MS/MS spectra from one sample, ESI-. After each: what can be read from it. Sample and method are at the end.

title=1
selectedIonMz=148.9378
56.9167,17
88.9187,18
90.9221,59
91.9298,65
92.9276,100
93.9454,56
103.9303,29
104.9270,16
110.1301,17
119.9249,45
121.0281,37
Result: Reads as inorganic or metal-containing ion. (p = 0.80) The spectrum may be mixed. Elutes at 163 s. Collision energy 21.5.

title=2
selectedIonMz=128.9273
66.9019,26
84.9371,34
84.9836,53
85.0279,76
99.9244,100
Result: Reads as inorganic or metal-containing ion. (p = 0.80) The spectrum may be mixed. Elutes at 163 s. Collision energy 21.5.

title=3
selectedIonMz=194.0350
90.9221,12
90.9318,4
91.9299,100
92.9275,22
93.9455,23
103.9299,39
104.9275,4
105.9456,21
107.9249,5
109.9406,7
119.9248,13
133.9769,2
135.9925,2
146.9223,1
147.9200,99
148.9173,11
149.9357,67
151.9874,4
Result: Reads as inorganic or metal-containing ion. (p = 0.80) The spectrum may be mixed. Elutes at 163 s. Collision energy 21.5.

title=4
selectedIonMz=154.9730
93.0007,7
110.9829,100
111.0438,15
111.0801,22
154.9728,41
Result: Reads as inorganic or metal-containing ion. (p = 0.80). Elutes at 164 s. Collision energy 21.5.

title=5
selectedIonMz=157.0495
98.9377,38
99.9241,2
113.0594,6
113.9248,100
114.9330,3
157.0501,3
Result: Reads as inorganic or metal-containing ion. (p = 0.80) The spectrum may be mixed. Elutes at 164 s. Collision energy 21.5.

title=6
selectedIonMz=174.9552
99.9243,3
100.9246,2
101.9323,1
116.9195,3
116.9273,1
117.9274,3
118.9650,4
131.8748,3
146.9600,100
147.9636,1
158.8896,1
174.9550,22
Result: Reads as inorganic or metal-containing ion. (p = 0.80). Elutes at 164 s. Collision energy 21.5.

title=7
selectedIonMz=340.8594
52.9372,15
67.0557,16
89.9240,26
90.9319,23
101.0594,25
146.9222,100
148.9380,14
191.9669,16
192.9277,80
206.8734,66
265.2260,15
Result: Reads as inorganic or metal-containing ion. (p = 0.80) The spectrum may be mixed. Elutes at 165 s. Collision energy 21.5.

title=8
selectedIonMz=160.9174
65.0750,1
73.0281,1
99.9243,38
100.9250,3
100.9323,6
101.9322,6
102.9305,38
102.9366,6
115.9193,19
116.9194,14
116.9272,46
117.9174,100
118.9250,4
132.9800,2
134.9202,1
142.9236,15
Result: Reads as inorganic or metal-containing ion. (p = 0.80) The spectrum may be mixed. Elutes at 165 s. Collision energy 21.5.

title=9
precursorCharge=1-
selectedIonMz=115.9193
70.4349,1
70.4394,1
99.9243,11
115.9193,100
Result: Reads as inorganic or metal-containing ion. A better scan would help confirm this. (p = 0.78). Elutes at 166 s. Collision energy 21.5.

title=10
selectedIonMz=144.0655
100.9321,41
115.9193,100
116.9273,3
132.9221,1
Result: Reads as inorganic or metal-containing ion. (p = 0.80). Elutes at 167 s. Collision energy 21.5.

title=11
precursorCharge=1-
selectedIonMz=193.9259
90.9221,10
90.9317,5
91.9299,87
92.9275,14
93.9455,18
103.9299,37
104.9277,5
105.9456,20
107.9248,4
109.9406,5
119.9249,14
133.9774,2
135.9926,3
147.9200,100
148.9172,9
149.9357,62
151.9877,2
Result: Reads as inorganic or metal-containing ion. (p = 0.80). Elutes at 168 s. Collision energy 21.5.

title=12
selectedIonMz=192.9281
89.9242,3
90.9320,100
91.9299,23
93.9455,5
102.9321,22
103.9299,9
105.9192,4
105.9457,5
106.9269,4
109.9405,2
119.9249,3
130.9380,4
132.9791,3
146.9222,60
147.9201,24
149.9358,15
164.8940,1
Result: Reads as inorganic or metal-containing ion. (p = 0.80). Elutes at 168 s. Collision energy 21.5.

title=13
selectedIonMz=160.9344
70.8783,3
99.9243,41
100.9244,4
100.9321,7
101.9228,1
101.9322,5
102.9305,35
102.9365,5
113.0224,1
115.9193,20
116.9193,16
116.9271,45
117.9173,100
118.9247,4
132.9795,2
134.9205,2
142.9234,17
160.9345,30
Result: Reads as inorganic or metal-containing ion. (p = 0.80) The spectrum may be mixed. Elutes at 168 s. Collision energy 21.5.

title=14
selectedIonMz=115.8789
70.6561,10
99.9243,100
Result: Reads as inorganic or metal-containing ion. A better scan would help confirm this. (p = 0.78) The spectrum may be mixed. Elutes at 168 s. Collision energy 21.5.

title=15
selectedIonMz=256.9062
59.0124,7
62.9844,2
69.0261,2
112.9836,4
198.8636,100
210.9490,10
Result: Reads as inorganic or metal-containing ion. A better scan would help confirm this. (p = 0.78). Elutes at 168 s. Collision energy 21.5.

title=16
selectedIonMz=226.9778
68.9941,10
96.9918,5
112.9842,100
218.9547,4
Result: Reads as inorganic or metal-containing ion. (p = 0.65). Elutes at 168 s. Collision energy 21.5.

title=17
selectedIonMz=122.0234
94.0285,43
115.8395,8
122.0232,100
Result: Reads as inorganic or metal-containing ion. A better scan would help confirm this. (p = 0.78). Elutes at 170 s. Collision energy 21.5.

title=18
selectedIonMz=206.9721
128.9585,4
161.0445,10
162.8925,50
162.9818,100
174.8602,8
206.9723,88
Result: Reads as inorganic or metal-containing ion. (p = 0.80) The spectrum may be mixed. Elutes at 171 s. Collision energy 21.5.

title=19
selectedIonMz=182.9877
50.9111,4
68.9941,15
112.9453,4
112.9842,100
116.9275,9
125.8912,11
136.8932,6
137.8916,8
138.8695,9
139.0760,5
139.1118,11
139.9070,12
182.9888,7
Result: Reads as inorganic or metal-containing ion. (p = 0.80). Elutes at 172 s. Collision energy 21.5.

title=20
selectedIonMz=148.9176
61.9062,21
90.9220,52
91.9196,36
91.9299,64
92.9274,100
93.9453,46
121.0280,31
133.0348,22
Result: Reads as inorganic or metal-containing ion. (p = 0.80). Elutes at 173 s. Collision energy 21.5.

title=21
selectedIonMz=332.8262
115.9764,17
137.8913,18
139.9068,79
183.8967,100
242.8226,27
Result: Reads as inorganic or metal-containing ion. (p = 0.80). Elutes at 173 s. Collision energy 21.5.

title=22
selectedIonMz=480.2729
70.8794,1
224.0327,2
224.0687,6 C7H15NO5P-
242.0791,2
255.2327,100 C16H31O2-
Result: Ion C22H43NO8P-, likely [M-H]- of C22H44NO8P; structure open. (p = 0.91). Elutes at 173 s. Collision energy 21.5.
Chance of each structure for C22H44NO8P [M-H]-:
CCCCCCCCCCCCCCCC(=O)OCC(COP(=O)(O)OCCN)OC=O (in silico): 0.10
1,2-diheptanoyl-glycero-3-phosphocholine, CCCCCCC(=O)OCC(COP(=O)([O-])OCC[N+](C)(C)C)OC(=O)CCCCCC: 0.09
none of these: 0.81

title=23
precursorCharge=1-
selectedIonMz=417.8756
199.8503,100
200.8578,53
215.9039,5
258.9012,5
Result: Reads as inorganic or metal-containing ion. (p = 0.80). Elutes at 174 s. Collision energy 21.5.

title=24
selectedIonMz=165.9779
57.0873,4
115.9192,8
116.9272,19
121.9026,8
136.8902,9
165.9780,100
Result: Reads as inorganic or metal-containing ion. (p = 0.80). Elutes at 174 s. Collision energy 21.5.

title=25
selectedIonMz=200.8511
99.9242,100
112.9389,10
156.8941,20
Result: Reads as inorganic or metal-containing ion. A better scan would help confirm this. (p = 0.78) The spectrum may be mixed. Elutes at 175 s. Collision energy 21.5.

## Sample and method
Organism or sample type: Solanum lycopersicum
Mass spectrometer: Thermo Q Exactive Plus Orbitrap
Study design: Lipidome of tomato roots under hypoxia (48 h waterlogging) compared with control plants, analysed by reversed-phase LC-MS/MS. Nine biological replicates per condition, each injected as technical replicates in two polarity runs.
Material: roots
Method: C30 reversed phase, negative mode
Strain: Moneymaker
Treatment: hypoxia (48 h waterlogging)
Extract: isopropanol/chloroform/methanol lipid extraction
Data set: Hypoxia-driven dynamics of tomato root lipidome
